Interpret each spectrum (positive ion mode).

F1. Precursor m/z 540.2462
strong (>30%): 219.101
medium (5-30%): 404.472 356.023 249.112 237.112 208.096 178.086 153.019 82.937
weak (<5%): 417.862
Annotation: Likely formula C26H34O11 ([M+NH4]+, ion C26H38NO11+). This scan alone may not settle the call. Estimated probability 0.79. Observed at 4.5 min.
Annotated peaks: 153.019 = C7H5O4+; 178.086 = C10H12NO2+; 208.096 = C11H14NO3+; 219.101 = C13H15O3+; 237.112 = C13H17O4+; 249.112 = C14H17O4+
Ranked candidates for C26H34O11 [M+NH4]+: COc1cc(C2c3c(cc(OC)c(O)c3OC)CC(CO)C2COC2OCC(O)C(O)C2O)ccc1O, p=0.10; not listed, p=0.90

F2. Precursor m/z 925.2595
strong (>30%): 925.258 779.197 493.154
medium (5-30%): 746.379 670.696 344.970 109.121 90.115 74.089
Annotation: [M+Na]+ of C39H50O24; a weak lead is CC1OC(Oc2cc(O)c3c(=O)c(OC4OC(C)C(O)C(O)C4OC4OC(CO)C(O)C(O)C4O)c(-c4ccc(O)cc4)oc3c2)C(OC2OC(CO)C(O)C(O)C2O)C(O)C1O or something close to it. Class: Flavonoids. Estimated probability 0.51. Observed at 1.9 min.
Annotated peaks: 344.970 = C9H6NaO13+; 925.258 = precursor

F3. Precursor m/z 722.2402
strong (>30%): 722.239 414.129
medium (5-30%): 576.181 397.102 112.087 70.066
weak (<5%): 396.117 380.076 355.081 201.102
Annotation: Likely formula C32H39N3O16 ([M+H]+, ion C32H40N3O16+). Class: Flavonoids. Estimated probability 0.77. Observed at 4.2 min.
Annotated peaks: 70.066 = C4H8N+; 112.087 = C5H10N3+; 380.076 = C20H14NO7+; 414.129 = C20H20N3O7+; 576.181 = C26H30N3O12+; 722.239 = precursor

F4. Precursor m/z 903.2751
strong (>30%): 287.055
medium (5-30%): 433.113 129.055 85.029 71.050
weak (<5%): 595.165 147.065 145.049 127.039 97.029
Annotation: [M+H]+ of C39H50O24; a weak lead is CC1OC(OCC2OC(OC3C(Oc4c(-c5ccc(O)cc5)oc5cc(OC6OC(C)C(O)C(O)C6O)cc(O)c5c4=O)OC(CO)C(O)C3O)C(O)C(O)C2O)C(O)C(O)C1O or something close to it. Class: Flavonoids. Estimated probability 0.53. Observed at 3.7 min.
Annotated peaks: 71.050 = C4H7O+; 85.029 = C4H5O2+; 129.055 = C6H9O3+; 287.055 = C15H11O6+; 433.113 = C21H21O10+
Ranked candidates for C39H50O24 [M+H]+: CC1OC(Oc2c(-c3ccc(O)cc3)oc3cc(OC4OC(C)C(O)C(O)C4OC4OC(CO)C(O)C(O)C4OC4OC(CO)C(O)C(O)C4O)cc(O)c3c2=O)C(O)C(O)C1O, p=0.13; CC1OC(OCC2OC(OC3C(Oc4c(-c5ccc(O)cc5)oc5cc(OC6OC(C)C(O)C(O)C6O)cc(O)c5c4=O)OC(CO)C(O)C3O)C(O)C(O)C2O)C(O)C(O)C1O, p=0.08; CC1OC(OC2C(O)C(C)OC(Oc3cc(O)c4c(=O)c(OC5OC(COC6OC(CO)C(O)C(O)C6O)C(O)C(O)C5O)c(-c5ccc(O)cc5)oc4c3)C2O)C(O)C(O)C1O, p=0.07; CC1OC(Oc2cc(O)c3c(=O)c(OC4OC(C)C(OC5OC(CO)C(O)C(O)C5O)C(O)C4O)c(-c4ccc(O)cc4)oc3c2)C(O)C(O)C1OC1OC(CO)C(O)C(O)C1O, p=0.04; not listed, p=0.68

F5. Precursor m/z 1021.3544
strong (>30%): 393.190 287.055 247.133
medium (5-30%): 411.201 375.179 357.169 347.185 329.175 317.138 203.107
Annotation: Ion formula probably C48H61O24+. Class: Flavonoids. Estimated probability 0.79. Observed at 4.6 min.
Annotated peaks: 203.107 = C13H15O2+; 247.133 = C15H19O3+; 287.055 = C15H11O6+; 317.138 = C18H21O5+; 329.175 = C20H25O4+; 347.185 = C20H27O5+; 357.169 = C21H25O5+; 375.179 = C21H27O6+; 393.190 = C21H29O7+; 411.201 = C21H31O8+

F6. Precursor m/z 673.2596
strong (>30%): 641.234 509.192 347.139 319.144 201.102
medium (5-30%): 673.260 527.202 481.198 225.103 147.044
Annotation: Neutral losses: CH4O to 641.234, C6H10O4 to 527.202. Tentative formulas, best first: C33H41N2O13+ (98% of fragment height). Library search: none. Observed at 4.2 min.

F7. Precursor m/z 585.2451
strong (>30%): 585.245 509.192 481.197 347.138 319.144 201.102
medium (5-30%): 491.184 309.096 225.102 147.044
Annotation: Tentative formulas, best first: C30H37N2O10+ (93% of fragment height). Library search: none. Observed at 4.2 min.

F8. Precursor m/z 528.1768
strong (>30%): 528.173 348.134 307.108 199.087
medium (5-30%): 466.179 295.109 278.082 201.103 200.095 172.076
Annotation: Tentative formulas, best first: C29H26N3O7+ (91% of fragment height). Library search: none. Observed at 4.1 min.

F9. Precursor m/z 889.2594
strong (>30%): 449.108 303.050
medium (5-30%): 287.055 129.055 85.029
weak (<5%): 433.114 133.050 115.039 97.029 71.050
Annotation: [M+H]+ of C38H48O24; a weak lead is CC1OC(OCC2OC(Oc3c(-c4ccc(O)c(O)c4)oc4cc(OC5OC(C)C(O)C(O)C5O)cc(O)c4c3=O)C(OC3OCC(O)C(O)C3O)C(O)C2O)C(O)C(O)C1O or something close to it. Class: Flavonoids. Estimated probability 0.52. Observed at 3.8 min.
Annotated peaks: 71.050 = C4H7O+; 85.029 = C4H5O2+; 115.039 = C5H7O3+; 129.055 = C6H9O3+; 287.055 = C15H11O6+; 303.050 = C15H11O7+; 449.108 = C21H21O11+

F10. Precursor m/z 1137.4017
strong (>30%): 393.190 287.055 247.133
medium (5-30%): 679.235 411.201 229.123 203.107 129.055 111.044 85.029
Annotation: Low-mass fragments fit 129.055 C6H9O3+, 111.044 C6H7O2+, 85.029 C4H5O2+. No formula scored well. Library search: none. Observed at 4.6 min.

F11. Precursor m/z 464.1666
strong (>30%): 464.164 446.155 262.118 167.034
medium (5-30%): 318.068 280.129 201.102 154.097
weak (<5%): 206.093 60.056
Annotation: Ion formula probably C24H27NNaO7+. This ion alone may not settle the call. Estimated probability 0.59. Observed at 4.0 min.
Annotated peaks: 167.034 = C8H7O4+; 262.118 = C13H19NaO4+•; 464.164 = precursor

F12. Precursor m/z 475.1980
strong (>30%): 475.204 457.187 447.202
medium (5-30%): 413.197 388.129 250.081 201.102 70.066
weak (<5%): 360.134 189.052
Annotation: Likely formula C26H26N4O5 ([M+H]+, ion C26H27N4O5+). Estimated probability 0.76. Observed at 4.6 min.
Annotated peaks: 70.066 = C4H8N+; 201.102 = C12H13N2O+; 360.134 = C21H18N3O3+; 388.129 = C22H18N3O4+; 413.197 = C25H25N4O2+; 447.202 = C25H27N4O4+; 457.187 = C26H25N4O4+

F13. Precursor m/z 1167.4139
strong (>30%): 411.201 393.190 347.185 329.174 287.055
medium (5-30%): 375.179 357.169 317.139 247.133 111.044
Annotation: Likely formula C26H36O14 ([2M+Na]+, ion C52H72NaO28+). This ion alone may not settle the call. Estimated probability 0.71. Observed at 4.5 min.
Annotated peaks: 111.044 = C6H7O2+; 247.133 = C15H19O3+; 287.055 = C15H11O6+; 317.139 = C18H21O5+; 347.185 = C20H27O5+

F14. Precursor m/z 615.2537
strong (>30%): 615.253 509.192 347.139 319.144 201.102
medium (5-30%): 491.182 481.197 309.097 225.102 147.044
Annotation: Ion formula probably C31H39N2O11+. Estimated probability 0.51. Observed at 4.0 min.
Annotated peaks: 147.044 = C9H7O2+; 201.102 = C12H13N2O+; 225.102 = C14H13N2O+; 309.097 = C15H17O7+; 319.144 = C20H19N2O2+; 347.139 = C21H19N2O3+; 481.197 = C26H29N2O7+; 509.192 = C27H29N2O8+; 615.253 = precursor

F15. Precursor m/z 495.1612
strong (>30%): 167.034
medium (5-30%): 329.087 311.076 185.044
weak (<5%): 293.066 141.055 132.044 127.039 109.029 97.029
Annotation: Ion formula probably C22H27N2O11+. Estimated probability 0.57. Observed at 4.5 min.
Annotated peaks: 167.034 = C8H7O4+; 185.044 = C8H9O5+; 311.076 = C14H15O8+; 329.087 = C14H17O9+

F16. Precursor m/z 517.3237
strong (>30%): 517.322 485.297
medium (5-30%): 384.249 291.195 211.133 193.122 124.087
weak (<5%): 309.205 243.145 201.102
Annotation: Neutral losses: CH4O to 485.297. Low-mass fragments fit 124.087 C6H10N3+. Tentative formulas, best first: C24H45N4O8+ (84% of fragment height). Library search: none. Observed at 4.5 min.

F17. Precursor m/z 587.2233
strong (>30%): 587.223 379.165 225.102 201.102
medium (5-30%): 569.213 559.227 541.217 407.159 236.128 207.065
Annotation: Neutral losses: H2O to 569.213, C6H12O6 to 407.159. Tentative formulas, best first: C29H35N2O11+ (95% of fragment height). Top candidate: [M+H]+ of C29H34N2O11. Under C29H35N2O11+: fragments: 569.213 C29H33N2O10+, 559.227 C28H35N2O10+, 541.217 C28H33N2O9+, 407.159 C23H23N2O5+, 379.165 C22H23N2O4+, 236.128 C13H18NO3+, 225.102 C14H13N2O+, 207.065 C11H11O4+, 201.102 C12H13N2O+. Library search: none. Observed at 3.9 min.

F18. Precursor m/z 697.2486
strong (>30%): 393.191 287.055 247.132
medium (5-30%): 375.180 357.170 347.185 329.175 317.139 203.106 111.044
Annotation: Ion formula probably C36H41O14+. Estimated probability 0.79. Observed at 4.6 min.
Annotated peaks: 111.044 = C6H7O2+; 203.106 = C13H15O2+; 247.132 = C15H19O3+; 287.055 = C15H11O6+; 317.139 = C18H21O5+; 329.175 = C20H25O4+; 347.185 = C20H27O5+; 357.170 = C21H25O5+; 375.180 = C21H27O6+; 393.191 = C21H29O7+

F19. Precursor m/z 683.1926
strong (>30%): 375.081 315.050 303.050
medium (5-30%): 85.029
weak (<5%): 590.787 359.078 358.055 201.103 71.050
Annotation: Ion formula probably C32H36NaO15+. This ion alone may not settle the call. Estimated probability 0.58. Observed at 4.2 min.
Annotated peaks: 71.050 = C4H7O+; 85.029 = C4H5O2+; 303.050 = C15H11O7+; 315.050 = C16H11O7+

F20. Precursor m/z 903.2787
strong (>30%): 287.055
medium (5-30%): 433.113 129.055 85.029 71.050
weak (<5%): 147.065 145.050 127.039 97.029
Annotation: [M+H]+ of C39H50O24; a weak lead is CC1OC(OCC2OC(OC3C(Oc4c(-c5ccc(O)cc5)oc5cc(OC6OC(C)C(O)C(O)C6O)cc(O)c5c4=O)OC(CO)C(O)C3O)C(O)C(O)C2O)C(O)C(O)C1O or something close to it. Estimated probability 0.53. Observed at 1.9 min.
Annotated peaks: 71.050 = C4H7O+; 85.029 = C4H5O2+; 129.055 = C6H9O3+; 287.055 = C15H11O6+; 433.113 = C21H21O10+
Ranked candidates for C39H50O24 [M+H]+: CC1OC(Oc2c(-c3ccc(O)cc3)oc3cc(OC4OC(C)C(O)C(O)C4OC4OC(CO)C(O)C(O)C4OC4OC(CO)C(O)C(O)C4O)cc(O)c3c2=O)C(O)C(O)C1O, p=0.13; CC1OC(OCC2OC(OC3C(Oc4c(-c5ccc(O)cc5)oc5cc(OC6OC(C)C(O)C(O)C6O)cc(O)c5c4=O)OC(CO)C(O)C3O)C(O)C(O)C2O)C(O)C(O)C1O, p=0.08; CC1OC(OC2C(O)C(C)OC(Oc3cc(O)c4c(=O)c(OC5OC(COC6OC(CO)C(O)C(O)C6O)C(O)C(O)C5O)c(-c5ccc(O)cc5)oc4c3)C2O)C(O)C(O)C1O, p=0.07; CC1OC(Oc2cc(O)c3c(=O)c(OC4OC(C)C(OC5OC(CO)C(O)C(O)C5O)C(O)C4O)c(-c4ccc(O)cc4)oc3c2)C(O)C(O)C1OC1OC(CO)C(O)C(O)C1O, p=0.04; not listed, p=0.68

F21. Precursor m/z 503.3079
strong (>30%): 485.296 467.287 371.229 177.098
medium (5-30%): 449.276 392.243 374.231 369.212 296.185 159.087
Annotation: Ion formula probably C22H47O12+. This scan alone may not settle the call. Estimated probability 0.56. Observed at 4.3 min.
Annotated peaks: 369.212 = C16H33O9+; 371.229 = C16H35O9+; 449.276 = C22H41O9+; 467.287 = C22H43O10+; 485.296 = C22H45O11+
Ranked candidates for C22H46O12 [M+H]+: undecaethylene glycol, OCCOCCOCCOCCOCCOCCOCCOCCOCCOCCOCCO, p=0.47; not listed, p=0.53

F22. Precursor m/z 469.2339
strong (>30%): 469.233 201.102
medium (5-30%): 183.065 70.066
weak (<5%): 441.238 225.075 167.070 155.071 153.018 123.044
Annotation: Tentative formulas, best first: C26H33N2O6+ (100% of fragment height). Top candidate: [M+H]+ of C26H32N2O6. Under C26H33N2O6+: peaks explained: 201.102 C12H13N2O+, 183.065 C9H11O4+, 155.071 C8H11O3+, 70.066 C4H8N+. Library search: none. Observed at 4.0 min.

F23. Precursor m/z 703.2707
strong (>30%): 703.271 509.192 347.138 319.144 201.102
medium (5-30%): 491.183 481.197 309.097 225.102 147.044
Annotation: Tentative formulas, best first: C34H43N2O14+ (92% of fragment height). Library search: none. Observed at 3.7 min.

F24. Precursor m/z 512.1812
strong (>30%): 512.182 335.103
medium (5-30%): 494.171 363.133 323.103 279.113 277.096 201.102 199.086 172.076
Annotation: Ion formula probably C29H26N3O6+. Estimated probability 0.85. Observed at 4.2 min.
Annotated peaks: 172.076 = C11H10NO+; 199.086 = C12H11N2O+; 201.102 = C12H13N2O+; 277.096 = C17H13N2O2+; 279.113 = C17H15N2O2+; 323.103 = C18H15N2O4+; 335.103 = C19H15N2O4+; 363.133 = C21H19N2O4+; 494.171 = C29H24N3O5+; 512.182 = precursor

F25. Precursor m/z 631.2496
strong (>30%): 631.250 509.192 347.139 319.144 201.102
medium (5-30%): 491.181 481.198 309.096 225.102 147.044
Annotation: Tentative formulas, best first: C31H39N2O12+ (100% of fragment height). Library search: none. Observed at 3.8 min.

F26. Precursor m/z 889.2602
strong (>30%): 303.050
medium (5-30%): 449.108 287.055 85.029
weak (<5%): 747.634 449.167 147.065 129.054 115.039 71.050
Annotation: [M+H]+ of C38H48O24; a weak lead is CC1OC(OCC2OC(Oc3c(-c4ccc(O)c(O)c4)oc4cc(OC5OC(C)C(O)C(O)C5O)cc(O)c4c3=O)C(OC3OCC(O)C(O)C3O)C(O)C2O)C(O)C(O)C1O or something close to it. Class: Flavonoids. Estimated probability 0.52. Observed at 1.9 min.
Annotated peaks: 71.050 = C4H7O+; 85.029 = C4H5O2+; 115.039 = C5H7O3+; 129.054 = C6H9O3+; 287.055 = C15H11O6+; 303.050 = C15H11O7+; 449.108 = C21H21O11+

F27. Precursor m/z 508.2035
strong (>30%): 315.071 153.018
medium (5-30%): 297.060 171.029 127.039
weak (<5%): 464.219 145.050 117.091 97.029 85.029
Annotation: Likely formula C21H30O13 ([M+NH4]+, ion C21H34NO13+). This scan alone may not settle the call. Estimated probability 0.72. Observed at 4.6 min.
Annotated peaks: 127.039 = C6H7O3+; 153.018 = C7H5O4+; 171.029 = C7H7O5+; 315.071 = C13H15O9+

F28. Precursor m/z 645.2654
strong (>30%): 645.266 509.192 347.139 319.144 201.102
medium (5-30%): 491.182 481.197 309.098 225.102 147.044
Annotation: Ion formula probably C32H41N2O12+. Estimated probability 0.51. Observed at 3.8 min.
Annotated peaks: 147.044 = C9H7O2+; 201.102 = C12H13N2O+; 225.102 = C14H13N2O+; 309.098 = C15H17O7+; 319.144 = C20H19N2O2+; 347.139 = C21H19N2O3+; 481.197 = C26H29N2O7+; 509.192 = C27H29N2O8+; 645.266 = precursor

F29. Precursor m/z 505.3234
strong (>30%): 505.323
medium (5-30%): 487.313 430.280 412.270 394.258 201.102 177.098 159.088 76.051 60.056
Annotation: Neutral losses: H2O to 487.313. Tentative formulas, best first: C23H45N4O8+ (93% of fragment height). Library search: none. Observed at 4.2 min.

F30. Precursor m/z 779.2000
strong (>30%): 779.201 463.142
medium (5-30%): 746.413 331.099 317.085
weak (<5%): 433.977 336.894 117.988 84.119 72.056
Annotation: Likely formula C33H40O20 ([M+Na]+, ion C33H40NaO20+). Class: Flavonoids. Estimated probability 0.71. Observed at 4.3 min.
Annotated peaks: 331.099 = C12H20NaO9+; 463.142 = C17H28NaO13+; 779.201 = precursor
Ranked candidates for C33H40O20 [M+Na]+: COc1cc(-c2oc3cc(O)cc(O)c3c(=O)c2OC2OC(COC3OC(C)C(O)C(O)C3O)C(O)C(O)C2OC2OCC(O)C(O)C2O)ccc1O, p=0.08; COc1cc(-c2oc3cc(O)cc(O)c3c(=O)c2OC2OC(COC3OC(C)C(O)C(O)C3O)C(O)C(O)C2OC2OCC(O)(CO)C2O)ccc1O, p=0.08; COc1cc(-c2oc3cc(O)cc(O)c3c(=O)c2OC2OC(COC3OCC(O)C(O)C3O)C(O)C(O)C2OC2OC(C)C(O)C(O)C2O)ccc1O, p=0.06; COc1cc(-c2oc3cc(O)cc(O)c3c(=O)c2OC2OC(COC3OC(C)C(OC4OCC(O)C(O)C4O)C(O)C3O)C(O)C(O)C2O)ccc1O, p=0.03; not listed, p=0.75

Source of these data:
Source: Indigofera suffruticosa
Instrument: Orbitrap Fusion
Setting: botanical garden, adult live plants
Data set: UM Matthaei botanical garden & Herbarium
Tags: Plant peptides
